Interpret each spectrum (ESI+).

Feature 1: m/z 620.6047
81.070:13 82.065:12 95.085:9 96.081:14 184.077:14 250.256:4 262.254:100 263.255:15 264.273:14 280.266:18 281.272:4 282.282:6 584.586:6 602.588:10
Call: Ion formula probably C40H78NO3+. A better scan would help confirm this. Elutes at 6.9 min.
Fragment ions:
81.070 C6H9+
82.065 C5H8N+
95.085 C7H11+
96.081 C6H10N+
262.254 C18H32N+
280.266 C18H34NO+
282.282 C18H36NO+
602.588 C40H76NO2+ loss of H2O

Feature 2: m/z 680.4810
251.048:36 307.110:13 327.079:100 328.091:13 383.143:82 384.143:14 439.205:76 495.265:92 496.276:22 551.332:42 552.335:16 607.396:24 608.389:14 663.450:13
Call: [M+NH4]+ of C42H63O4P; best candidate, uncertain: Tris(2,4-di-tert-butylphenyl)phosphate, CC(C)(C)c1ccc(OP(=O)(Oc2ccc(C(C)(C)C)cc2C(C)(C)C)Oc2ccc(C(C)(C)C)cc2C(C)(C)C)c(C(C)(C)C)c1. Class: Organic phosphoric acids and derivatives. Elutes at 7.0 min.
Chance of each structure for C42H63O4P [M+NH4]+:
0.69 Tris(2,4-di-tert-butylphenyl)phosphate, CC(C)(C)c1ccc(OP(=O)(Oc2ccc(C(C)(C)C)cc2C(C)(C)C)Oc2ccc(C(C)(C)C)cc2C(C)(C)C)c(C(C)(C)C)c1
0.31 none of these
Fragment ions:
383.143 C22H24O4P+
439.205 C26H32O4P+
495.265 C30H40O4P+ loss of C12H27N
551.332 C34H48O4P+ loss of C8H19N
607.396 C38H56O4P+ loss of C4H11N
608.389 C37H55NO4P+ loss of C5H12
663.450 C42H64O4P+ loss of NH3

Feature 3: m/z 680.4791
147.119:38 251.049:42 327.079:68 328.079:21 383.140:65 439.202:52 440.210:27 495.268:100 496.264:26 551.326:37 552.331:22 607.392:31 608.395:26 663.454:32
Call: Ion formula probably C42H67NO4P+. Class: Organic phosphoric acids and derivatives. Elutes at 7.0 min.
Fragment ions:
383.140 C22H24O4P+
439.202 C26H32O4P+
495.268 C30H40O4P+ loss of C12H27N
496.264 C29H39NO4P+ loss of C13H28
551.326 C34H48O4P+ loss of C8H19N
552.331 C33H47NO4P+ loss of C9H20
607.392 C38H56O4P+ loss of C4H11N
663.454 C42H64O4P+ loss of NH3

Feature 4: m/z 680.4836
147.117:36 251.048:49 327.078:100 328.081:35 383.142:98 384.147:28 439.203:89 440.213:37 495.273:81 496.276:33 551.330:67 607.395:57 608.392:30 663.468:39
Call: Ion formula probably C42H67NO4P+. Class: Organic phosphoric acids and derivatives. Elutes at 7.0 min.
Fragment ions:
147.117 C11H15+
383.142 C22H24O4P+
439.203 C26H32O4P+
551.330 C34H48O4P+ loss of C8H19N
607.395 C38H56O4P+ loss of C4H11N
608.392 C37H55NO4P+ loss of C5H12

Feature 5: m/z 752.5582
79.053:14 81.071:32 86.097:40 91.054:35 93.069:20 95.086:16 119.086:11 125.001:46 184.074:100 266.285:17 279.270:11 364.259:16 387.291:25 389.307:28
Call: Ion formula C43H79NO7P+; adduct and structure open. Class: Glycerophospholipids. A better scan would help confirm this. Elutes at 7.2 min.
Fragment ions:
79.053 C6H7+
81.071 C6H9+
86.097 C5H12N+
91.054 C7H7+
93.069 C7H9+
95.086 C7H11+
119.086 C9H11+
266.285 C18H36N+
279.270 C19H35O+
364.259 C18H39NO4P+
387.291 C25H39O3+
389.307 C25H41O3+

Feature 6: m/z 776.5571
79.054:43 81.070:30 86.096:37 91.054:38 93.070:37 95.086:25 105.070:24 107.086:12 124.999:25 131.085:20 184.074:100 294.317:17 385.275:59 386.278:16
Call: Ion formula probably C45H79NO7P+. Class: Glycerophospholipids. Elutes at 7.3 min.
Fragment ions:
79.054 C6H7+
81.070 C6H9+
86.096 C5H12N+
91.054 C7H7+
93.070 C7H9+
95.086 C7H11+
105.070 C8H9+
107.086 C8H11+
131.085 C10H11+
294.317 C20H40N+

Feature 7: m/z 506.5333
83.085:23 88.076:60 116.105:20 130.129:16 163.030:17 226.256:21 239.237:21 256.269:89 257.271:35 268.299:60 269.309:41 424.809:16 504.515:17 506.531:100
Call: Ion C34H68NO+, likely [M+H]+ of C34H67NO; structure open. Class: Fatty Acyls. Elutes at 7.4 min.
Chance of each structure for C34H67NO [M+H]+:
0.45 N-[(Z)-octadec-9-enyl]hexadecanamide, CCCCCCCCC=CCCCCCCCCNC(=O)CCCCCCCCCCCCCCC
0.55 none of these
Fragment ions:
83.085 C6H11+
88.076 C4H10NO+
116.105 C6H14NO+
239.237 C16H31O+
268.299 C18H38N+
506.531 C34H68NO+ (precursor)

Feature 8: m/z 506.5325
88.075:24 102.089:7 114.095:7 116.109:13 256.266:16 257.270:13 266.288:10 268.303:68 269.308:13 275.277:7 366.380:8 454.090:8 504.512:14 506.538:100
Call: Ranked ion formulas (unconfirmed): C34H68NO+ 0.54. If C34H68NO+: assigned ions: 268.303 C18H38N+, 256.266 C16H34NO+, 116.109 C6H14NO+, 88.075 C4H10NO+. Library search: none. Elutes at 7.4 min.

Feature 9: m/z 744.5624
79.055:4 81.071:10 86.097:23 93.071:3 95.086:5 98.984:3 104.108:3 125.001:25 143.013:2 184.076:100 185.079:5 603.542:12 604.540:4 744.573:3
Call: Mass differences fit C2H8NO4P to 603.542. Fragments with one fitting formula: 86.097 C5H12N+, 81.071 C6H9+. No formula scored well. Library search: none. Elutes at 7.4 min.

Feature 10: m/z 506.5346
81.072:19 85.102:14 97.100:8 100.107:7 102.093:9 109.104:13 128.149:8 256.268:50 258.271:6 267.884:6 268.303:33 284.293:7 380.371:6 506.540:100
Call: Fragments with one fitting formula: 102.093 C5H12NO+, 97.100 C7H13+, 85.102 C6H13+, 81.072 C6H9+. No formula scored well. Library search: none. Elutes at 7.4 min.

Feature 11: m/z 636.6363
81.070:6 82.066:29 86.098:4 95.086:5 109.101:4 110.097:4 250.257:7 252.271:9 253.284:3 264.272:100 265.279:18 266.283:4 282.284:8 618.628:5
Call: Tentatively the lipid Cer 41:1;O2 (C41H81NO3, [M+H]+). A better scan would help confirm this. Elutes at 7.5 min.
Fragment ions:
81.070 C6H9+
82.066 C5H8N+
95.086 C7H11+
110.097 C7H12N+
252.271 C17H34N+
264.272 C18H34N+

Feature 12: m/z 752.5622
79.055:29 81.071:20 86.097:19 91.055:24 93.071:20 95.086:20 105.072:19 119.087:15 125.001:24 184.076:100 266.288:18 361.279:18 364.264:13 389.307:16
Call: Ion formula probably C43H79NO7P+. Class: Glycerophospholipids. Elutes at 7.5 min.
Fragment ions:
79.055 C6H7+
81.071 C6H9+
86.097 C5H12N+
91.055 C7H7+
93.071 C7H9+
95.086 C7H11+
105.072 C8H9+
119.087 C9H11+
266.288 C18H36N+
389.307 C25H41O3+

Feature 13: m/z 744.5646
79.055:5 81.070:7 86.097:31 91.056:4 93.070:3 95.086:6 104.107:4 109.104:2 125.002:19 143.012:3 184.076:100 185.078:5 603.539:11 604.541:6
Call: Fragments with one fitting formula: 95.086 C7H11+, 86.097 C5H12N+. No formula scored well. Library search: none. Elutes at 7.5 min.

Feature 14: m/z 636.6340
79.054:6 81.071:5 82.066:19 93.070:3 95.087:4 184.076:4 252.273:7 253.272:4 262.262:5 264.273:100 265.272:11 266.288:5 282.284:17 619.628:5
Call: Ion formula probably C41H82NO3+. A better scan would help confirm this. Some main peaks are unassigned, so the spectrum may be mixed. Elutes at 7.5 min.

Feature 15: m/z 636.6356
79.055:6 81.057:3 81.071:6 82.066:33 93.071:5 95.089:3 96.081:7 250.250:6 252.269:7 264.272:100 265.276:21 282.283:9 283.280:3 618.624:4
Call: Tentatively the lipid Cer 41:1;O2 (C41H81NO3, [M+H]+). Elutes at 7.5 min.
Fragment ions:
79.055 C6H7+
81.071 C6H9+
82.066 C5H8N+
93.071 C7H9+
96.081 C6H10N+
252.269 C17H34N+
264.272 C18H34N+
618.624 C41H80NO2+ loss of H2O

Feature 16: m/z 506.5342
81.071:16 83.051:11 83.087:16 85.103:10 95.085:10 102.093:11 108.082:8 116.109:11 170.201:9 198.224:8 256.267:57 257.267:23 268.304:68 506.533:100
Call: Ion C34H68NO+, likely [M+H]+ of C34H67NO; structure open. Elutes at 7.5 min.

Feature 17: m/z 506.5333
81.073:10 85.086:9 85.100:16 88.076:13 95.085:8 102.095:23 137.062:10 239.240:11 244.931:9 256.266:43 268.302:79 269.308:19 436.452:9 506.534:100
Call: Ion formula probably C34H68NO+. Elutes at 7.5 min.
Chance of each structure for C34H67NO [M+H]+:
0.25 N-[(Z)-octadec-9-enyl]hexadecanamide, CCCCCCCCC=CCCCCCCCCNC(=O)CCCCCCCCCCCCCCC
0.75 none of these
Fragment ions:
85.100 C6H13+
88.076 C4H10NO+
95.085 C7H11+
239.240 C16H31O+
256.266 C16H34NO+
268.302 C18H38N+
436.452 C29H58NO+ loss of C5H10
506.534 C34H68NO+ (precursor)

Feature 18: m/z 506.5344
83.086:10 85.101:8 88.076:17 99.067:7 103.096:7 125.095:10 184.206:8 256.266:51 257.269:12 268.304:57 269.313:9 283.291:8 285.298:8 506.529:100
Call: Ion C34H68NO+, likely [M+H]+ of C34H67NO; structure open. A better scan would help confirm this. Elutes at 7.6 min.
Chance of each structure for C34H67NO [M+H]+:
0.41 N-[(Z)-octadec-9-enyl]hexadecanamide, CCCCCCCCC=CCCCCCCCCNC(=O)CCCCCCCCCCCCCCC
0.59 none of these
Fragment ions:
83.086 C6H11+
85.101 C6H13+
88.076 C4H10NO+
125.095 C8H13O+
184.206 C12H26N+
256.266 C16H34NO+
506.529 C34H68NO+ (precursor)

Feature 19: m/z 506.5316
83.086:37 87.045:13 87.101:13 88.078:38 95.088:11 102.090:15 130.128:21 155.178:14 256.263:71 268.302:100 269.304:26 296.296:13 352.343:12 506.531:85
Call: Ion C34H68NO+, likely [M+H]+ of C34H67NO; structure open. Class: Fatty Acyls. Elutes at 7.6 min.
Chance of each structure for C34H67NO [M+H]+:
0.43 N-[(Z)-octadec-9-enyl]hexadecanamide, CCCCCCCCC=CCCCCCCCCNC(=O)CCCCCCCCCCCCCCC
0.57 none of these
Fragment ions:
83.086 C6H11+
88.078 C4H10NO+
95.088 C7H11+
102.090 C5H12NO+
155.178 C11H23+
256.263 C16H34NO+
268.302 C18H38N+
296.296 C19H38NO+
506.531 C34H68NO+ (precursor)

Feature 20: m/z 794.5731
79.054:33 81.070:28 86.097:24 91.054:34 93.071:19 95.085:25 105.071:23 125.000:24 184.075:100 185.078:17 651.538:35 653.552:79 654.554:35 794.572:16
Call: Ion formula probably C45H81NO8P+. Class: Glycerophospholipids. Elutes at 7.7 min.
Fragment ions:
79.054 C6H7+
81.070 C6H9+
86.097 C5H12N+
91.054 C7H7+
93.071 C7H9+
95.085 C7H11+
105.071 C8H9+
653.552 C43H73O4+ loss of C2H8NO4P
794.572 C45H81NO8P+ (precursor)

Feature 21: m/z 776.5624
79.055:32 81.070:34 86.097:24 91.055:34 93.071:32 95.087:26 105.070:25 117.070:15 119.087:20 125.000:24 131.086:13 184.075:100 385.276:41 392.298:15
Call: Ion formula probably C45H79NO7P+. Class: Glycerophospholipids. Elutes at 7.8 min.
Fragment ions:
79.055 C6H7+
81.070 C6H9+
86.097 C5H12N+
91.055 C7H7+
93.071 C7H9+
95.087 C7H11+
105.070 C8H9+
117.070 C9H9+
119.087 C9H11+
131.086 C10H11+

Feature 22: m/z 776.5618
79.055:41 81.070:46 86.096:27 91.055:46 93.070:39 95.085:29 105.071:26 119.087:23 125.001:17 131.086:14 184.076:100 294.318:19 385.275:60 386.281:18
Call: Ion formula probably C45H79NO7P+. Class: Glycerophospholipids. Elutes at 7.8 min.
Fragment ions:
79.055 C6H7+
81.070 C6H9+
86.096 C5H12N+
91.055 C7H7+
93.070 C7H9+
95.085 C7H11+
105.071 C8H9+
119.087 C9H11+
131.086 C10H11+
294.318 C20H40N+

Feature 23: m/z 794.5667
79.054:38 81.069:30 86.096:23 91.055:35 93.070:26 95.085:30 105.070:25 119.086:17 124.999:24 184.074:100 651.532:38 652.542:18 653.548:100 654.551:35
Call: Ion formula C45H81NO8P+; adduct and structure open. Class: Glycerophospholipids. Elutes at 7.8 min.
Fragment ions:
79.054 C6H7+
81.069 C6H9+
86.096 C5H12N+
91.055 C7H7+
93.070 C7H9+
95.085 C7H11+
105.070 C8H9+
119.086 C9H11+
652.542 C39H75NO4P+ loss of C6H6O4

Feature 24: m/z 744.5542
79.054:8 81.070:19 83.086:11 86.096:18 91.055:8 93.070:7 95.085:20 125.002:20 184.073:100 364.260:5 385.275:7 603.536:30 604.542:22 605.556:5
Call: Ion formula probably C41H79NO8P+. Class: Glycerophospholipids. Elutes at 8.1 min.
Fragment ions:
79.054 C6H7+
81.070 C6H9+
83.086 C6H11+
86.096 C5H12N+
91.055 C7H7+
93.070 C7H9+
95.085 C7H11+
603.536 C39H71O4+ loss of C2H8NO4P
604.542 C35H75NO4P+ loss of C6H4O4
605.556 C39H73O4+ loss of C2H6NO4P

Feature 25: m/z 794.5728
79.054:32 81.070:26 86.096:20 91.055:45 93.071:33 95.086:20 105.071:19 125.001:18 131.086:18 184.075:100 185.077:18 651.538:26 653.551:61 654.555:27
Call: Ion formula probably C45H81NO8P+. Class: Glycerophospholipids. Elutes at 8.1 min.
Fragment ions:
79.054 C6H7+
81.070 C6H9+
86.096 C5H12N+
91.055 C7H7+
93.071 C7H9+
95.086 C7H11+
105.071 C8H9+
131.086 C10H11+

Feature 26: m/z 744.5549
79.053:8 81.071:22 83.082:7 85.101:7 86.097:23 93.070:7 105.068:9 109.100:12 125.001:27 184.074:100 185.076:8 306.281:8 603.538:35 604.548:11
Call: Ion formula probably C41H79NO8P+. Class: Glycerophospholipids. Elutes at 8.2 min.
Fragment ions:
79.053 C6H7+
81.071 C6H9+
85.101 C6H13+
86.097 C5H12N+
93.070 C7H9+
109.100 C8H13+
306.281 C20H36NO+
603.538 C39H71O4+ loss of C2H8NO4P

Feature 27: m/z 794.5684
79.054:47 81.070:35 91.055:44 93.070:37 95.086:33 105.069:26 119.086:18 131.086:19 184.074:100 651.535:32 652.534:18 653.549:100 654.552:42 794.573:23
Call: Ion formula C45H81NO8P+; adduct and structure open. Class: Glycerophospholipids. Elutes at 8.2 min.
Fragment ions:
79.054 C6H7+
81.070 C6H9+
91.055 C7H7+
93.070 C7H9+
95.086 C7H11+
105.069 C8H9+
119.086 C9H11+
131.086 C10H11+
794.573 C45H81NO8P+ (precursor)

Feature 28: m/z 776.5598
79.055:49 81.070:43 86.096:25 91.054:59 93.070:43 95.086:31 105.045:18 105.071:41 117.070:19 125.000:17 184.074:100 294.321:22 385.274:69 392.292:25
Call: Ion formula probably C45H79NO7P+. Class: Glycerophospholipids. Elutes at 8.4 min.
Fragment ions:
79.055 C6H7+
81.070 C6H9+
86.096 C5H12N+
91.054 C7H7+
93.070 C7H9+
95.086 C7H11+
105.071 C8H9+
117.070 C9H9+

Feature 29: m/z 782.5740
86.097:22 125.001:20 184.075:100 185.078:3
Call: Ion formula probably C42H82NNaO8P+. This ion alone may not settle the call. Elutes at 8.6 min.
Fragment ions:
86.097 C5H12N+

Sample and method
Source: Mus musculus
Acquired on: maXis
Study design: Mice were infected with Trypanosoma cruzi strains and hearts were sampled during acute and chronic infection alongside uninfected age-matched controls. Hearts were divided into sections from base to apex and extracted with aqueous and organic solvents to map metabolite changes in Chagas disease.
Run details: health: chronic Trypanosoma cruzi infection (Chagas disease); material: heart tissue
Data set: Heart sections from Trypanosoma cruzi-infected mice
